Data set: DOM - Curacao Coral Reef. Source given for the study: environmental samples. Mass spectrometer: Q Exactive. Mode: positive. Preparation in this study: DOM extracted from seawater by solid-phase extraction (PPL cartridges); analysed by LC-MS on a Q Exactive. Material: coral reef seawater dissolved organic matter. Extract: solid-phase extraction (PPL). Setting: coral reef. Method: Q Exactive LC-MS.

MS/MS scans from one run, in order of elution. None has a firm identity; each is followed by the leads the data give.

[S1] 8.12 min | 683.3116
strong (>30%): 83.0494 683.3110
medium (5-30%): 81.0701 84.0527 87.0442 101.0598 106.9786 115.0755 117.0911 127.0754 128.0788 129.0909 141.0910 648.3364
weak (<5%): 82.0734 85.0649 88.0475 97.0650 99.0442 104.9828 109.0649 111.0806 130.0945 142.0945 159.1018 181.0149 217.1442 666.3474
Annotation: Low-mass fragments fit 159.1018 C8H15O3+, 141.0910 C8H13O2+, 129.0909 C7H13O2+, 127.0754 C7H11O2+, 117.0911 C6H13O2+, 115.0755 C6H11O2+, 111.0806 C7H11O+, 109.0649 C7H9O+, 101.0598 C5H9O2+, 99.0442 C5H7O2+, 97.0650 C6H9O+, 87.0442 C4H7O2+, 85.0649 C5H9O+, 83.0494 C5H7O+, 81.0701 C6H9+. Tentative formulas, best first: C30H51O17+, score 0.14.

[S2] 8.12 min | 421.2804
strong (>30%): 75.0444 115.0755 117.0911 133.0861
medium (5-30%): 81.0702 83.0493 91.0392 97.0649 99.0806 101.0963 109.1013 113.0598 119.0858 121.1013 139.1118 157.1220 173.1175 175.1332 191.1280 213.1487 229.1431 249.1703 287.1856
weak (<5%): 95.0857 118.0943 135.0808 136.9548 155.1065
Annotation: C21H41O8+; most likely C21H40O8 as [M+H]+. No structure assigned.
Peak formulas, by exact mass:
m/z 287.1856 C15H27O5+
m/z 249.1703 C12H25O5+
m/z 229.1431 C12H21O4+
m/z 213.1487 C12H21O3+
m/z 191.1280 C9H19O4+
m/z 175.1332 C9H19O3+
m/z 173.1175 C9H17O3+
m/z 157.1220 C9H17O2+
m/z 155.1065 C9H15O2+
m/z 139.1118 C9H15O+
m/z 135.0808 C9H11O+
m/z 133.0861 C6H13O3+
m/z 121.1013 C9H13+
m/z 119.0858 C9H11+
m/z 117.0911 C6H13O2+
m/z 115.0755 C6H11O2+
m/z 113.0598 C6H9O2+
m/z 109.1013 C8H13+
m/z 101.0963 C6H13O+
m/z 99.0806 C6H11O+
m/z 97.0649 C6H9O+
m/z 95.0857 C7H11+
m/z 91.0392 C3H7O3+
m/z 83.0493 C5H7O+
m/z 81.0702 C6H9+
m/z 75.0444 C3H7O2+

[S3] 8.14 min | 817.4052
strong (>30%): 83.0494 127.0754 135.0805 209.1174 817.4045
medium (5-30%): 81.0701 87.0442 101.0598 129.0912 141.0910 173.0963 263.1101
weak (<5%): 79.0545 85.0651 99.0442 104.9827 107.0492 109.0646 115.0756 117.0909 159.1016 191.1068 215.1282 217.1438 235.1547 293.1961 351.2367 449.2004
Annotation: Low-mass fragments fit 159.1016 C8H15O3+, 141.0910 C8H13O2+, 135.0805 C9H11O+, 129.0912 C7H13O2+, 127.0754 C7H11O2+, 115.0756 C6H11O2+, 109.0646 C7H9O+, 101.0598 C5H9O2+, 99.0442 C5H7O2+, 87.0442 C4H7O2+, 85.0651 C5H9O+, 83.0494 C5H7O+, 81.0701 C6H9+.

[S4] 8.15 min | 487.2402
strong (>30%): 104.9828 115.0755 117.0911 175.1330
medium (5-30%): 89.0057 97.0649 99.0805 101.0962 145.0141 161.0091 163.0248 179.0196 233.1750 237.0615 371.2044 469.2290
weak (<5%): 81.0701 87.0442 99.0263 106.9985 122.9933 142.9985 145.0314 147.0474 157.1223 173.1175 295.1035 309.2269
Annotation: Best ion formula, uncertain: C21H43O8S2+. Another ion of the same compound would help confirm this.
Peak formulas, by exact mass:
m/z 469.2290 C21H41O7S2+ (H2O lost)
m/z 295.1035 C12H23O4S2+
m/z 233.1750 C12H25O4+
m/z 175.1330 C9H19O3+
m/z 117.0911 C6H13O2+
m/z 115.0755 C6H11O2+
m/z 101.0962 C6H13O+
m/z 99.0805 C6H11O+
m/z 97.0649 C6H9O+
m/z 89.0057 C3H5OS+
m/z 87.0442 C4H7O2+

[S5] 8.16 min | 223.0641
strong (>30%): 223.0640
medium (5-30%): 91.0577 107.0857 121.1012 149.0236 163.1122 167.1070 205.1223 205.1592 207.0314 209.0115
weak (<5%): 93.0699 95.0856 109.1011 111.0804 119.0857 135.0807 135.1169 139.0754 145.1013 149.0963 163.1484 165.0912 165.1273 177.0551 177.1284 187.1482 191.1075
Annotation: Low-mass fragments fit 135.0807 C9H11O+, 119.0857 C9H11+, 111.0804 C7H11O+, 107.0857 C8H11+, 95.0856 C7H11+, 93.0699 C7H9+.

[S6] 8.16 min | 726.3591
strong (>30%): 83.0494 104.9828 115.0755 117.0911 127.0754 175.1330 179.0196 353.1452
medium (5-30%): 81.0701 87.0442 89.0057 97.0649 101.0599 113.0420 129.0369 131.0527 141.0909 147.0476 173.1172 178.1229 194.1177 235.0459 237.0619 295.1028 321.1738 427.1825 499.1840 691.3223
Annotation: Mass differences fit H2O + NH3 to 691.3223. Low-mass fragments fit 173.1172 C9H17O3+, 141.0909 C8H13O2+, 127.0754 C7H11O2+, 117.0911 C6H13O2+, 115.0755 C6H11O2+, 101.0599 C5H9O2+, 97.0649 C6H9O+, 87.0442 C4H7O2+, 83.0494 C5H7O+, 81.0701 C6H9+.

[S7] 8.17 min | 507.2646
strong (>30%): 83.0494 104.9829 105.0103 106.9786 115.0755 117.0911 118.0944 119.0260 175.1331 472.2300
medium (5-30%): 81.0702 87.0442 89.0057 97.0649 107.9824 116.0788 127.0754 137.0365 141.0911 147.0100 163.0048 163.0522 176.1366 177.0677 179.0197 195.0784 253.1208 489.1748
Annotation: Low-mass fragments fit 141.0911 C8H13O2+, 127.0754 C7H11O2+, 117.0911 C6H13O2+, 115.0755 C6H11O2+, 97.0649 C6H9O+, 87.0442 C4H7O2+, 83.0494 C5H7O+, 81.0702 C6H9+.

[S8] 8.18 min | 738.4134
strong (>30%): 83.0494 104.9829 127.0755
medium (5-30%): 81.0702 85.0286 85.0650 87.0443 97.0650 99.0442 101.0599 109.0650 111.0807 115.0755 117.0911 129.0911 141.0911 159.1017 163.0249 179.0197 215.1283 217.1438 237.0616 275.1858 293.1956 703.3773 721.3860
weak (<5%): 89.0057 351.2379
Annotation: Low-mass fragments fit 159.1017 C8H15O3+, 141.0911 C8H13O2+, 129.0911 C7H13O2+, 127.0755 C7H11O2+, 117.0911 C6H13O2+, 115.0755 C6H11O2+, 111.0807 C7H11O+, 109.0650 C7H9O+, 101.0599 C5H9O2+, 99.0442 C5H7O2+, 97.0650 C6H9O+, 87.0443 C4H7O2+, 85.0650 C5H9O+, 85.0286 C4H5O2+, 83.0494 C5H7O+, 81.0702 C6H9+.

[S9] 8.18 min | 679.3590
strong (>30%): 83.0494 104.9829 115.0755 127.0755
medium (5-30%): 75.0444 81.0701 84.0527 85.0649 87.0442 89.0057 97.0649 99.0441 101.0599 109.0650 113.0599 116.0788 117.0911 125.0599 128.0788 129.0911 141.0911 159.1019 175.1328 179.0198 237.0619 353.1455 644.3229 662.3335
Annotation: Low-mass fragments fit 159.1019 C8H15O3+, 141.0911 C8H13O2+, 129.0911 C7H13O2+, 127.0755 C7H11O2+, 125.0599 C7H9O2+, 117.0911 C6H13O2+, 115.0755 C6H11O2+, 113.0599 C6H9O2+, 109.0650 C7H9O+, 101.0599 C5H9O2+, 99.0441 C5H7O2+, 97.0649 C6H9O+, 87.0442 C4H7O2+, 85.0649 C5H9O+, 83.0494 C5H7O+, 81.0701 C6H9+, 75.0444 C3H7O2+. Tentative formulas, best first: C30H55N4O11S+, score 0.36; C38H51N2O9+, score 0.24.

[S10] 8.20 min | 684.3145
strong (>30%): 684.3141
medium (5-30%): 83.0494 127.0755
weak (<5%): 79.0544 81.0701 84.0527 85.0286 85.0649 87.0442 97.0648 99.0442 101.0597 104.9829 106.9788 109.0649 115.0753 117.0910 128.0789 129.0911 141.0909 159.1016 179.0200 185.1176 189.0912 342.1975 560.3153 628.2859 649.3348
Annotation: Low-mass fragments fit 159.1016 C8H15O3+, 141.0909 C8H13O2+, 129.0911 C7H13O2+, 127.0755 C7H11O2+, 117.0910 C6H13O2+, 115.0753 C6H11O2+, 109.0649 C7H9O+, 101.0597 C5H9O2+, 99.0442 C5H7O2+, 97.0648 C6H9O+, 87.0442 C4H7O2+, 85.0649 C5H9O+, 85.0286 C4H5O2+, 83.0494 C5H7O+, 81.0701 C6H9+, 79.0544 C6H7+.

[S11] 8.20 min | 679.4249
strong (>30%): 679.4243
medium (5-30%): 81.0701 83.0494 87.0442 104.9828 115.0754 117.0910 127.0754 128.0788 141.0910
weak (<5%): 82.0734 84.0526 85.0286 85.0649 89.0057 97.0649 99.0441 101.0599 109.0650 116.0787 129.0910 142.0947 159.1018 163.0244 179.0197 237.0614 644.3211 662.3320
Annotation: Low-mass fragments fit 159.1018 C8H15O3+, 141.0910 C8H13O2+, 129.0910 C7H13O2+, 127.0754 C7H11O2+, 117.0910 C6H13O2+, 115.0754 C6H11O2+, 109.0650 C7H9O+, 101.0599 C5H9O2+, 99.0441 C5H7O2+, 97.0649 C6H9O+, 87.0442 C4H7O2+, 85.0649 C5H9O+, 85.0286 C4H5O2+, 83.0494 C5H7O+, 81.0701 C6H9+.

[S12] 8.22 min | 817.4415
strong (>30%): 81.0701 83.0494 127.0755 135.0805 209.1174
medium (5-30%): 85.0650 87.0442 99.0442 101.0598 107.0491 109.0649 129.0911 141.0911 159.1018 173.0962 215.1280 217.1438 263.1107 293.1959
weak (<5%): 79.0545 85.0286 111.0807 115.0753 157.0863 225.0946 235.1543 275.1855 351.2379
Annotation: Low-mass fragments fit 159.1018 C8H15O3+, 141.0911 C8H13O2+, 135.0805 C9H11O+, 129.0911 C7H13O2+, 127.0755 C7H11O2+, 109.0649 C7H9O+, 107.0491 C7H7O+, 101.0598 C5H9O2+, 99.0442 C5H7O2+, 87.0442 C4H7O2+, 85.0650 C5H9O+, 83.0494 C5H7O+, 81.0701 C6H9+.

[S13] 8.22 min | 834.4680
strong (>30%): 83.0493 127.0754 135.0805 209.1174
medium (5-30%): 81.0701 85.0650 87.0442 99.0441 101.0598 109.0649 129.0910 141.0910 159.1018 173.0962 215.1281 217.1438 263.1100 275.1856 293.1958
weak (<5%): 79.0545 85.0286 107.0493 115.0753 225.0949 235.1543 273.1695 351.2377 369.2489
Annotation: Low-mass fragments fit 159.1018 C8H15O3+, 141.0910 C8H13O2+, 135.0805 C9H11O+, 129.0910 C7H13O2+, 127.0754 C7H11O2+, 109.0649 C7H9O+, 101.0598 C5H9O2+, 99.0441 C5H7O2+, 87.0442 C4H7O2+, 85.0650 C5H9O+, 83.0493 C5H7O+, 81.0701 C6H9+.

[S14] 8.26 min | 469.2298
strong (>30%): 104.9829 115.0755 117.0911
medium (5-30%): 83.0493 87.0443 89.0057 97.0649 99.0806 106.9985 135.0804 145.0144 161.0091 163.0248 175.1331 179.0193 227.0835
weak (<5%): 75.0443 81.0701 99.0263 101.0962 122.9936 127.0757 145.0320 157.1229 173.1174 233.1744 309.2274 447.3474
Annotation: Low-mass fragments fit 135.0804 C9H11O+, 117.0911 C6H13O2+, 115.0755 C6H11O2+, 99.0806 C6H11O+, 97.0649 C6H9O+, 87.0443 C4H7O2+, 83.0493 C5H7O+. Tentative formulas, best first: C21H41O7S2+, score 0.18.

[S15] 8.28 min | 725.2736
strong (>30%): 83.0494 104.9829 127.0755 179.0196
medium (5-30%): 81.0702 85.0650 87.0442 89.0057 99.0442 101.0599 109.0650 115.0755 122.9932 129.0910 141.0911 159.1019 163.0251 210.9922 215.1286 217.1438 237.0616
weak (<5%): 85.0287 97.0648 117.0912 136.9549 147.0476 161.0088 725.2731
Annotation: Low-mass fragments fit 159.1019 C8H15O3+, 141.0911 C8H13O2+, 129.0910 C7H13O2+, 127.0755 C7H11O2+, 115.0755 C6H11O2+, 109.0650 C7H9O+, 101.0599 C5H9O2+, 99.0442 C5H7O2+, 87.0442 C4H7O2+, 85.0650 C5H9O+, 83.0494 C5H7O+, 81.0702 C6H9+. Tentative formulas, best first: C28H53O17S2+, score 0.11.

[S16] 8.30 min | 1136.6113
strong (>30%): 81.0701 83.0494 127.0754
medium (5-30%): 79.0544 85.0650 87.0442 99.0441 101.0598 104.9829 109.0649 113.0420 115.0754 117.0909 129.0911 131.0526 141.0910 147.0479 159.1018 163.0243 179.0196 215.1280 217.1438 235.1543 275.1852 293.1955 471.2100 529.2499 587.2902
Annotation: Low-mass fragments fit 159.1018 C8H15O3+, 141.0910 C8H13O2+, 129.0911 C7H13O2+, 127.0754 C7H11O2+, 117.0909 C6H13O2+, 115.0754 C6H11O2+, 109.0649 C7H9O+, 101.0598 C5H9O2+, 99.0441 C5H7O2+, 87.0442 C4H7O2+, 85.0650 C5H9O+, 83.0494 C5H7O+, 81.0701 C6H9+, 79.0544 C6H7+.

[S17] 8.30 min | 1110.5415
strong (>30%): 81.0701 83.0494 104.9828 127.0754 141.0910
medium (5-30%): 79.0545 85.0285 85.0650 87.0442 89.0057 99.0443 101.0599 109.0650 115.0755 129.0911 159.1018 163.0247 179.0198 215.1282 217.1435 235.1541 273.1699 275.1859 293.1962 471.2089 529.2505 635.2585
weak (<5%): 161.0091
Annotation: Low-mass fragments fit 159.1018 C8H15O3+, 141.0910 C8H13O2+, 129.0911 C7H13O2+, 127.0754 C7H11O2+, 115.0755 C6H11O2+, 109.0650 C7H9O+, 101.0599 C5H9O2+, 99.0443 C5H7O2+, 87.0442 C4H7O2+, 85.0650 C5H9O+, 85.0285 C4H5O2+, 83.0494 C5H7O+, 81.0701 C6H9+, 79.0545 C6H7+.

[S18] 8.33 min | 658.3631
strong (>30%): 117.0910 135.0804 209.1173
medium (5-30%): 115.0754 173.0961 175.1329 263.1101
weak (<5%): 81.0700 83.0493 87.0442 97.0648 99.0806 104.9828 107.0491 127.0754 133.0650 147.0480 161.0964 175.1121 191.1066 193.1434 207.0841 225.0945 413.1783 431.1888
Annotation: Low-mass fragments fit 135.0804 C9H11O+, 117.0910 C6H13O2+, 115.0754 C6H11O2+. Tentative formulas, best first: C33H56NO10S+, score 0.08.

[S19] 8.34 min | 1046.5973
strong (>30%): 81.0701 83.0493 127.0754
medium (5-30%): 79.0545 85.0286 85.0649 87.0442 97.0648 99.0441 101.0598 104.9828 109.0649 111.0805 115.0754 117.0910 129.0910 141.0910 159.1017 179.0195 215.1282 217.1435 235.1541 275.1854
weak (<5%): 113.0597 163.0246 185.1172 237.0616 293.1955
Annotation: Low-mass fragments fit 159.1017 C8H15O3+, 141.0910 C8H13O2+, 129.0910 C7H13O2+, 127.0754 C7H11O2+, 117.0910 C6H13O2+, 115.0754 C6H11O2+, 111.0805 C7H11O+, 109.0649 C7H9O+, 101.0598 C5H9O2+, 99.0441 C5H7O2+, 97.0648 C6H9O+, 87.0442 C4H7O2+, 85.0649 C5H9O+, 85.0286 C4H5O2+, 83.0493 C5H7O+, 81.0701 C6H9+, 79.0545 C6H7+.
